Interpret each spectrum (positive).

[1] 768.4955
peak_mz = 74.0971; height = 5.5
peak_mz = 81.0704; height = 6.8; id = C6H9+
peak_mz = 87.0447; height = 24.3; id = C4H7O2+
peak_mz = 89.0602; height = 100.0; id = C4H9O2+
peak_mz = 99.0808; height = 20.3; id = C6H11O+
peak_mz = 133.0861; height = 55.6; id = C6H13O3+
peak_mz = 177.1126; height = 14.2; id = C8H17O4+
peak_mz = 219.0673; height = 17.5
What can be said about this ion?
Ion C34H74NO17+, likely [M+NH4]+ of C34H70O17; structure open. Confidence 0.89. tR 5.2 min.
Candidates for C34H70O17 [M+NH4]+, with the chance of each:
CCC(CO)(COCCOCCOCCOCCOCCOCCOCCO)COCCOCCOCCOCCOCCOCCOCCO (in silico): 7%
CCC(COCCOCCOCCOCCO)(COCCOCCOCCOCCOCCO)COCCOCCOCCOCCOCCO (in silico): 4%
not listed: 89%

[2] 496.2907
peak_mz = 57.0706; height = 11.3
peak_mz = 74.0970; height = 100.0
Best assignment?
Candidate ion formulas, none certain: C26H42NO8+ 0.54. Under C26H42NO8+: peaks explained: 74.0970 C4H12N+, 57.0706 C4H9+. tR 6.5 min.

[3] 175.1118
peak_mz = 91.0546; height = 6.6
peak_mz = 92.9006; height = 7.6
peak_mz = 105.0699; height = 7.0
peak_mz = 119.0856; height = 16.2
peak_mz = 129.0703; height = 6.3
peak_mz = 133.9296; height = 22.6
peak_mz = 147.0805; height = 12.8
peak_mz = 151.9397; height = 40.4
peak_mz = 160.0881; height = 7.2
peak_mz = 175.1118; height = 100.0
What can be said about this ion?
Ion formula C12H15O+; adduct and structure open. tR 5.9 min.

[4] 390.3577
peak_mz = 57.0705; height = 19.1; id = C4H9+
peak_mz = 70.0658; height = 12.9; id = C4H8N+
peak_mz = 74.0970; height = 100.0; id = C4H12N+
peak_mz = 132.1023; height = 7.9; id = C6H14NO2+
peak_mz = 146.1172; height = 7.9; id = C7H16NO2+
peak_mz = 149.0114; height = 5.4
peak_mz = 284.2934; height = 8.5
peak_mz = 328.3199; height = 62.3
peak_mz = 347.3505; height = 6.0
peak_mz = 390.3579; height = 89.9; id = C22H48NO4+ (precursor)
What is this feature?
Ion C22H48NO4+, likely [M+H]+ of C22H47NO4; structure open. This scan alone may not settle the call. Confidence 0.72. tR 8.3 min.
Candidates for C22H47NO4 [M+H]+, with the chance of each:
CCCCCCCCCCCCCCN(CCO)CCOCCOCCO (in silico): 10%
not listed: 90%

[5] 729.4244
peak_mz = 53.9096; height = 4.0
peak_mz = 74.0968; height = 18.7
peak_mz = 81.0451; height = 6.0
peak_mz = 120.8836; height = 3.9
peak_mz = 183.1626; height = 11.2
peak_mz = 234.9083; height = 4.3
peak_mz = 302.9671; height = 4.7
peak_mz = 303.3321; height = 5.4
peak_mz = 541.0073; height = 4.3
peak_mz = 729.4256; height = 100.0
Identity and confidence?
Low-mass fragments fit 81.0451 C4H5N2+, 74.0968 C4H12N+. tR 5.1 min.

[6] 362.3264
peak_mz = 57.0706; height = 5.6; id = C4H9+
peak_mz = 70.0658; height = 11.7; id = C4H8N+
peak_mz = 74.0970; height = 11.6; id = C4H12N+
peak_mz = 88.0762; height = 14.4; id = C4H10NO+
peak_mz = 102.0917; height = 9.8; id = C5H12NO+
peak_mz = 146.1175; height = 5.1; id = C7H16NO2+
peak_mz = 256.2634; height = 65.9; id = C16H34NO+
peak_mz = 300.2898; height = 39.9; id = C18H38NO2+ loss of C2H6O2
peak_mz = 344.3156; height = 5.6
peak_mz = 362.3264; height = 100.0; id = C20H44NO4+ (precursor)
What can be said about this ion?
Tentatively CCCCCCCCCCCCN(CCOCCO)CCOCCO or a related isomer (C20H43NO4, [M+H]+). Confidence 0.55. tR 7.1 min.
Candidates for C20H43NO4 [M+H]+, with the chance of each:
CCCCCCCCCCCCN(CCOCCO)CCOCCO: 55%
not listed: 45%

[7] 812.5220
peak_mz = 69.0704; height = 5.5; id = C5H9+
peak_mz = 87.0444; height = 13.8; id = C4H7O2+
peak_mz = 89.0602; height = 100.0; id = C4H9O2+
peak_mz = 99.0808; height = 14.4; id = C6H11O+
peak_mz = 133.0861; height = 46.5; id = C6H13O3+
peak_mz = 159.1055; height = 4.6
peak_mz = 177.1122; height = 12.2; id = C8H17O4+
peak_mz = 406.1508; height = 4.1; id = C20H24NO8+
Best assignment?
Ion C36H78NO18+, likely [M+NH4]+ of C36H74O18; structure open. Class: Organooxygen compounds. Confidence 0.89. tR 5.2 min.
Candidates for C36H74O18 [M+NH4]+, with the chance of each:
CCC(COCCOCCOCCOCCOCCO)(COCCOCCOCCOCCOCCO)COCCOCCOCCOCCOCCO: 30%
CCC(COCCOCCOCCOCCO)(COCCOCCOCCOCCO)COCCOCCOCCOCCOCCOCCOCCO (in silico): 5%
CCC(CO)(COCCOCCOCCOCCOCCOCCOCCO)COCCOCCOCCOCCOCCOCCOCCOCCO (in silico): 4%
not listed: 61%

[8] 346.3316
peak_mz = 57.0705; height = 9.3; id = C4H9+
peak_mz = 70.0658; height = 8.4
peak_mz = 74.0972; height = 18.5
peak_mz = 88.0761; height = 18.8
peak_mz = 102.0919; height = 12.2
peak_mz = 118.0864; height = 25.6
peak_mz = 146.0812; height = 38.6
peak_mz = 227.2005; height = 33.2
peak_mz = 284.2948; height = 62.5; id = C18H38NO+ loss of C2H6O2
peak_mz = 346.3321; height = 100.0; id = C20H44NO3+ (precursor)
What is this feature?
Ion formula probably C20H44NO3+. Confidence 0.85. tR 8.3 min.

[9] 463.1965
peak_mz = 57.0705; height = 15.3; id = C4H9+
peak_mz = 74.0971; height = 100.0
peak_mz = 75.1005; height = 15.4
peak_mz = 105.0700; height = 17.5; id = C8H9+
peak_mz = 123.0808; height = 16.1; id = C8H11O+
peak_mz = 147.0803; height = 14.7; id = C10H11O+
peak_mz = 175.0759; height = 15.7; id = C11H11O2+
peak_mz = 177.0907; height = 16.7; id = C11H13O2+
peak_mz = 321.1485; height = 18.2; id = C21H21O3+
peak_mz = 399.1857; height = 15.0
What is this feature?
Ion formula probably C24H31O9+. Confidence 0.88. tR 5.2 min.

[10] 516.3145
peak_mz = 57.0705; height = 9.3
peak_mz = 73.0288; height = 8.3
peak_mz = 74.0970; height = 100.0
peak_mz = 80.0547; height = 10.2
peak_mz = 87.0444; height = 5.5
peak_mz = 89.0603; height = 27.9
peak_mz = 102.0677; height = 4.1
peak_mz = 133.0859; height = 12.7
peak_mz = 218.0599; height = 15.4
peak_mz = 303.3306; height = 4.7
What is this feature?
Low-mass fragments fit 133.0859 C6H13O3+, 89.0603 C4H9O2+, 87.0444 C4H7O2+, 74.0970 C4H12N+, 73.0288 C3H5O2+. Possible markers: 89.0603 (polyethylene glycol unit). tR 5.0 min.

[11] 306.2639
peak_mz = 57.0704; height = 6.4; id = C4H9+
peak_mz = 70.0659; height = 13.5; id = C4H8N+
peak_mz = 88.0762; height = 19.1; id = C4H10NO+
peak_mz = 102.0915; height = 9.2; id = C5H12NO+
peak_mz = 132.1018; height = 7.6; id = C6H14NO2+
peak_mz = 146.1176; height = 8.3; id = C7H16NO2+
peak_mz = 200.2009; height = 72.9; id = C12H26NO+
peak_mz = 219.2332; height = 8.0
peak_mz = 244.2272; height = 54.2; id = C14H30NO2+ loss of C2H6O2
peak_mz = 306.2653; height = 100.0; id = C16H36NO4+ (precursor)
Annotation?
Tentatively 2-[2-[2-(2-hydroxyethoxy)ethyl-octylamino]ethoxy]ethanol, CCCCCCCCN(CCOCCO)CCOCCO (C16H35NO4, [M+H]+). Confidence 0.56. tR 4.5 min.
Candidates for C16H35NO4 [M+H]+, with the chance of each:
2-[2-[2-(2-hydroxyethoxy)ethyl-octylamino]ethoxy]ethanol, CCCCCCCCN(CCOCCO)CCOCCO: 56%
not listed: 44%

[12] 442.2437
peak_mz = 57.0706; height = 10.7; id = C4H9+
peak_mz = 74.0970; height = 100.0
peak_mz = 89.0602; height = 19.1; id = C4H9O2+
peak_mz = 133.0865; height = 6.3; id = C6H13O3+
What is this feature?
Ion formula probably C22H36NO8+. Confidence 0.77. tR 5.5 min.

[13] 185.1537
peak_mz = 67.0549; height = 78.2; id = C5H7+
peak_mz = 71.0498; height = 30.2; id = C4H7O+
peak_mz = 74.0970; height = 100.0
peak_mz = 81.0705; height = 28.9; id = C6H9+
peak_mz = 93.0704; height = 30.0; id = C7H9+ loss of C4H12O2
peak_mz = 107.0859; height = 39.9; id = C8H11+ loss of C3H10O2
peak_mz = 109.1016; height = 99.9; id = C8H13+ loss of C3H8O2
peak_mz = 149.1325; height = 33.3; id = C11H17+ loss of 2 H2O
peak_mz = 157.1012; height = 27.2
peak_mz = 185.1535; height = 47.9; id = C11H21O2+ (precursor)
Annotation?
Ion C11H21O2+, likely [M+H]+ of C11H20O2; structure open. Confidence 0.89. tR 6.8 min.

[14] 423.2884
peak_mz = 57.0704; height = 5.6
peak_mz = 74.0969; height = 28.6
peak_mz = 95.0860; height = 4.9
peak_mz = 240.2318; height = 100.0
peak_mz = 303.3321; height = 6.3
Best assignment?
Ion formula probably C20H43N2O5S+. tR 7.8 min.

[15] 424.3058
peak_mz = 57.0706; height = 13.5; id = C4H9+
peak_mz = 74.0970; height = 100.0; id = C4H12N+
Annotation?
Ion formula probably C24H42NO5+. Confidence 0.68. tR 8.1 min.

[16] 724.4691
peak_mz = 74.0970; height = 17.6
peak_mz = 87.0446; height = 13.8; id = C4H7O2+
peak_mz = 89.0603; height = 100.0; id = C4H9O2+
peak_mz = 99.0809; height = 19.4; id = C6H11O+
peak_mz = 133.0861; height = 53.1; id = C6H13O3+
peak_mz = 177.1120; height = 11.5; id = C8H17O4+
peak_mz = 220.8098; height = 19.1
peak_mz = 268.1067; height = 6.1
peak_mz = 303.3329; height = 6.9
peak_mz = 523.8920; height = 6.3
Identity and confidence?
Ion formula probably C32H70NO16+. Confidence 0.59. tR 5.1 min.
Candidates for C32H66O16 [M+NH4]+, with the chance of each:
OCCOCCOCCOCCOCCOCCOCCOCCCCOCCOCCOCCOCCOCCOCCOCCO (in silico): 11%
CCOCCOCCOCCOCCOCCOCCOCCOCCOCCOCCOCCOCCOCCOCCOCCO: 4%
not listed: 85%

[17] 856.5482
peak_mz = 69.0704; height = 6.3; id = C5H9+
peak_mz = 87.0444; height = 22.4; id = C4H7O2+
peak_mz = 89.0602; height = 100.0; id = C4H9O2+
peak_mz = 99.0806; height = 19.8; id = C6H11O+
peak_mz = 133.0861; height = 46.5; id = C6H13O3+
peak_mz = 159.8716; height = 6.3
peak_mz = 208.0904; height = 5.8
peak_mz = 318.8880; height = 6.0
peak_mz = 655.5599; height = 5.6
Which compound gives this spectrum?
Ion formula probably C38H82NO19+. Confidence 0.66. tR 5.3 min.
Candidates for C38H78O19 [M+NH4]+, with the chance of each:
CCC(CO)(COCCOCCOCCOCCOCCOCCOCCOCCO)COCCOCCOCCOCCOCCOCCOCCOCCO (in silico): 8%
OCCOCCOCCOCCOCCOCCOCCOCCOCCCCOCCOCCOCCOCCOCCOCCOCCOCCOCCO: 4%
not listed: 88%

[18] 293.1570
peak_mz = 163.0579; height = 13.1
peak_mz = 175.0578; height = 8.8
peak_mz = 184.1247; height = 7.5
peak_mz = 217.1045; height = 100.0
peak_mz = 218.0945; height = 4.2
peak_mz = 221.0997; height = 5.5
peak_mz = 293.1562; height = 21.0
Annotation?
Candidate ion formulas, none certain: C17H25O2S+ 0.83. Under C17H25O2S+: assigned ions: 221.0997 C13H17OS+, 217.1045 C14H17S+, 175.0578 C11H11S+, 163.0579 C10H11S+. tR 7.1 min.

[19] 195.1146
peak_mz = 57.0706; height = 5.3; id = C4H9+
peak_mz = 69.0707; height = 7.8; id = C5H9+
peak_mz = 107.0857; height = 4.2; id = C8H11+ loss of H9O3P
peak_mz = 121.1014; height = 3.8
peak_mz = 125.0364; height = 14.8; id = C3H10O3P+ loss of C5H10
peak_mz = 139.0520; height = 12.7; id = C4H12O3P+ loss of C4H8
peak_mz = 153.0676; height = 4.7; id = C5H14O3P+ loss of C3H6
peak_mz = 167.0846; height = 4.5; id = C6H16O3P+ loss of C2H4
peak_mz = 177.1042; height = 3.7
peak_mz = 195.1148; height = 100.0; id = C8H20O3P+ (precursor)
Identity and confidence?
Tentatively Octylphosphonic acid, CCCCCCCCP(=O)(O)O or a related isomer (C8H19O3P, [M+H]+). Confidence 0.50. tR 8.3 min.
Candidates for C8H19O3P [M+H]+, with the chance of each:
Octylphosphonic acid, CCCCCCCCP(=O)(O)O: 27%
not listed: 73%

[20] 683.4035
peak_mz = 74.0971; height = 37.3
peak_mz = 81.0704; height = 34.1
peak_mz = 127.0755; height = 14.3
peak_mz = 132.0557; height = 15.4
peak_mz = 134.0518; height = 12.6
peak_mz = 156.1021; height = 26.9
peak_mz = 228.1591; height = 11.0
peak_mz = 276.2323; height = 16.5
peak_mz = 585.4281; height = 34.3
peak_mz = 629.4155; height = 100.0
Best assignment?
Precursor loses H3PO4 to 585.4281. Low-mass fragments fit 156.1021 C8H14NO2+, 132.0557 C7H6N3+, 127.0755 C7H11O2+, 81.0704 C6H9+, 74.0971 C4H12N+. tR 7.8 min.

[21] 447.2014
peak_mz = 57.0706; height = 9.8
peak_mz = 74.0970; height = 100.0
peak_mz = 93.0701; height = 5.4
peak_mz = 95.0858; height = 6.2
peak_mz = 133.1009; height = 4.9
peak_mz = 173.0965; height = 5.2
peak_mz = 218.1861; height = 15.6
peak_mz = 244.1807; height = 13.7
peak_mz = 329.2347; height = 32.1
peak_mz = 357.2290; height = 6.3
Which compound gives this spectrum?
Ion formula probably C24H31O8+. Another ion of the same compound would help confirm this. Much of the strong signal is not assigned to this ion. tR 5.8 min.

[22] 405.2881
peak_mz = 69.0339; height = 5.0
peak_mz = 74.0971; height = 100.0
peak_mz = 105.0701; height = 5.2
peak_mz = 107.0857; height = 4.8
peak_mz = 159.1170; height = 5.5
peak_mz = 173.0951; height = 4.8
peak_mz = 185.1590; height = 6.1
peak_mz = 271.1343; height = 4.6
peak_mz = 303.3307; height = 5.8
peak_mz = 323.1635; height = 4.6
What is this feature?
Low-mass fragments fit 159.1170 C12H15+, 105.0701 C8H9+, 74.0971 C4H12N+, 69.0339 C4H5O+. tR 6.7 min.

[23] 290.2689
peak_mz = 56.0502; height = 11.4; id = C3H6N+
peak_mz = 57.0706; height = 9.4; id = C4H9+
peak_mz = 58.0659; height = 9.0; id = C3H8N+
peak_mz = 74.0607; height = 15.3; id = C3H8NO+
peak_mz = 88.0762; height = 18.2; id = C4H10NO+
peak_mz = 118.0864; height = 6.5; id = C5H12NO2+
peak_mz = 122.0813; height = 11.6; id = C4H12NO3+
peak_mz = 218.0757; height = 5.2
peak_mz = 242.2477; height = 63.5; id = C15H32NO+ loss of CH4O2
peak_mz = 290.2688; height = 100.0; id = C16H36NO3+ (precursor)
What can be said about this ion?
Ion C16H36NO3+, likely [M+H]+ of C16H35NO3; structure open. Class: Organonitrogen compounds. Confidence 0.90. tR 7.1 min.
Candidates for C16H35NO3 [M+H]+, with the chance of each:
N,N-bis(2-hydroxyethyl)dodecan-1-amine oxide, CCCCCCCCCCCC[N+]([O-])(CCO)CCO: 49%
not listed: 51%

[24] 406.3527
peak_mz = 57.0707; height = 12.6; id = C4H9+
peak_mz = 70.0657; height = 14.5; id = C4H8N+
peak_mz = 74.0970; height = 87.2; id = C4H12N+
peak_mz = 75.1003; height = 5.0
peak_mz = 132.1021; height = 13.7; id = C6H14NO2+
peak_mz = 146.1179; height = 12.9; id = C7H16NO2+
peak_mz = 212.2374; height = 4.3; id = C14H30N+
peak_mz = 300.2897; height = 83.3; id = C18H38NO2+
peak_mz = 344.3159; height = 32.8; id = C20H42NO3+ loss of C2H6O2
peak_mz = 406.3527; height = 100.0; id = C22H48NO5+ (precursor)
What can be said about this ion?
Tentatively CCCCCCCCCCCCN(CCOCCO)CCOCCOCCO or a related isomer (C22H47NO5, [M+H]+). Confidence 0.51. tR 7.2 min.
Candidates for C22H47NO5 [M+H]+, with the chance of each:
CCCCCCCCCCCCN(CCOCCO)CCOCCOCCO: 51%
not listed: 49%

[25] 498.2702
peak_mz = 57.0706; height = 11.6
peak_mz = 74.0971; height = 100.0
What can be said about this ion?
Low-mass fragments fit 74.0971 C4H12N+. Candidate ion formulas, none certain: C25H40NO9+ 0.34. tR 6.0 min.

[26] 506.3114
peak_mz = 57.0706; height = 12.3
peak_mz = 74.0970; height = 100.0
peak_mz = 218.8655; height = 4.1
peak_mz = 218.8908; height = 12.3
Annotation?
Low-mass fragments fit 74.0970 C4H12N+. Candidate ion formulas, none certain: C28H44NO7+ 0.25. tR 7.4 min.

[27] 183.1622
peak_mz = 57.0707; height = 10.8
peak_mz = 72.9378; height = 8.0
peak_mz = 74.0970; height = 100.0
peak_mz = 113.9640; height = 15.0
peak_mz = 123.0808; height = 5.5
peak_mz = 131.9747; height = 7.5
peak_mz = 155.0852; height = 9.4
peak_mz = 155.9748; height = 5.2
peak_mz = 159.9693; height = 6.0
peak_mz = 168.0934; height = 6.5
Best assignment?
Low-mass fragments fit 74.0970 C4H12N+. tR 5.9 min.

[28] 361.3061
peak_mz = 57.0704; height = 13.1; id = C4H9+
peak_mz = 74.0970; height = 100.0; id = C4H12N+
peak_mz = 107.0855; height = 4.9; id = C8H11+
peak_mz = 197.1325; height = 6.9; id = C15H17+
peak_mz = 199.1120; height = 4.8
peak_mz = 269.1533; height = 6.6
peak_mz = 283.1327; height = 5.0
peak_mz = 297.1487; height = 7.0
peak_mz = 315.1581; height = 6.6
peak_mz = 325.1438; height = 5.0
Best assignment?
Ion formula probably C19H41N2O4+. Confidence 0.51. tR 7.4 min.

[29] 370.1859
peak_mz = 57.0706; height = 8.1; id = C4H9+
peak_mz = 58.0420; height = 6.9
peak_mz = 73.0291; height = 23.4; id = C3H5O2+
peak_mz = 74.0970; height = 98.7; id = C4H12N+
peak_mz = 80.0551; height = 17.6
peak_mz = 87.0445; height = 9.6; id = C4H7O2+
peak_mz = 89.0602; height = 100.0; id = C4H9O2+
peak_mz = 102.0677; height = 14.4
peak_mz = 133.0860; height = 38.1; id = C6H13O3+
peak_mz = 177.1119; height = 7.2; id = C8H17O4+
What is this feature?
Ion formula probably C18H28NO7+. Confidence 0.81. tR 4.3 min.

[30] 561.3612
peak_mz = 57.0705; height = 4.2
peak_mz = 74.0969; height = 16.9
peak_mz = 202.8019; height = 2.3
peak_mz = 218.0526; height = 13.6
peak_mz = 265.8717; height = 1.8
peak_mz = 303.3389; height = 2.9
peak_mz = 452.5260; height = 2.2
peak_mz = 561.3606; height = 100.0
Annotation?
Low-mass fragments fit 74.0969 C4H12N+, 57.0705 C4H9+. tR 7.9 min.

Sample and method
Source given for the study: environmental samples
Mass spectrometer: Q Exactive
Preparation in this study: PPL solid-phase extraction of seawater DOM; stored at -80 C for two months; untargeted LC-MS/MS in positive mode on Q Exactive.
Sample metadata: method: LC-MS/MS positive mode, Q Exactive; material: seawater dissolved organic matter (PPL extract); setting: CTD cast seawater
Title: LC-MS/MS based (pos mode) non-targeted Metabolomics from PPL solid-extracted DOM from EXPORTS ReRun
